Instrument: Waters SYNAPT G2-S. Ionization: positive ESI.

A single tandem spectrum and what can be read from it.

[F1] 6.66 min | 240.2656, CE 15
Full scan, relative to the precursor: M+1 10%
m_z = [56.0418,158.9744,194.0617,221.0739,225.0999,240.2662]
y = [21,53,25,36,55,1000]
The ion is C16H34N+. May be an in-source fragment.
